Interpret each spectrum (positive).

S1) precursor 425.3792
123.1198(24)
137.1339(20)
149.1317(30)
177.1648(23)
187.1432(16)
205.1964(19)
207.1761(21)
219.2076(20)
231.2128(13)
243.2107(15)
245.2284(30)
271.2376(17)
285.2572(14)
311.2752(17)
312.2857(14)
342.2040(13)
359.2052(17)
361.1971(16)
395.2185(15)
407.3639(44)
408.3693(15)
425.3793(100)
Tentatively Protopanaxadiol, CC(C)=CCCC(C)(O)C1CCC2(C)C1C(O)CC1C3(C)CCC(O)C(C)(C)C3CCC12C (C30H52O3, [M+H-2H2O]+). RT 11.1 min.

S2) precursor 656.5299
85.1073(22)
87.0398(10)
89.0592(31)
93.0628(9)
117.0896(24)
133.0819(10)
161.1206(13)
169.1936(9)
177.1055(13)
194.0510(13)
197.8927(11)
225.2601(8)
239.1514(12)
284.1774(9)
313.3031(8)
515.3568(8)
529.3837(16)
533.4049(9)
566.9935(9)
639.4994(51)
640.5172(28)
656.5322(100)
Precursor loses NH3 to 639.4994. Fragments with one fitting formula: 169.1936 C12H25+, 89.0592 C4H9O2+. No formula scored well. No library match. RT 10.6 min.

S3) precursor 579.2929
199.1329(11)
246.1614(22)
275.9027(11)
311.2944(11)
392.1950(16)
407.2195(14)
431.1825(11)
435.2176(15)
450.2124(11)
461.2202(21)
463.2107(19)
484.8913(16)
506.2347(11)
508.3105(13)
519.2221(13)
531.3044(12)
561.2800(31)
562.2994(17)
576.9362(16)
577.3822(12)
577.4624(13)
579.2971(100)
Precursor loses H2O to 561.2800. Ranked ion formulas (unconfirmed): C29H43N2O10+ (score 0.09, explains 70%). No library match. RT 10.7 min.

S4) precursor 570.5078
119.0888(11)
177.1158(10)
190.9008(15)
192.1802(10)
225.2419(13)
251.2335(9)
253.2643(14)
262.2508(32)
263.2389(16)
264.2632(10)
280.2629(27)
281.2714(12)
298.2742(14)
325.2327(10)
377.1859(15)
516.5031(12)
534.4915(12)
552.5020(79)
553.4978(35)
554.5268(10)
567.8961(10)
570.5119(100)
Composition C34H68NO5+; not identified further. RT 12.3 min.

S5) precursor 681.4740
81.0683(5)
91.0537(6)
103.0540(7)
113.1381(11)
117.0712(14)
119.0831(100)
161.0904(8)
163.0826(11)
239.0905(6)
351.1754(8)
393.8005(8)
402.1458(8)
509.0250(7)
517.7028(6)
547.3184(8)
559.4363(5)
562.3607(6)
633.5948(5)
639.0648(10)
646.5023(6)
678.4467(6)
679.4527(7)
Fragments with one fitting formula: 161.0904 C6H13N2O3+, 103.0540 C8H7+, 91.0537 C7H7+. No formula scored well. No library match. RT 13.2 min.

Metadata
Species named by the depositors: Citrus sinensis
MS platform: maXis 4G
Material: leaf
Extract: ethanol
Title: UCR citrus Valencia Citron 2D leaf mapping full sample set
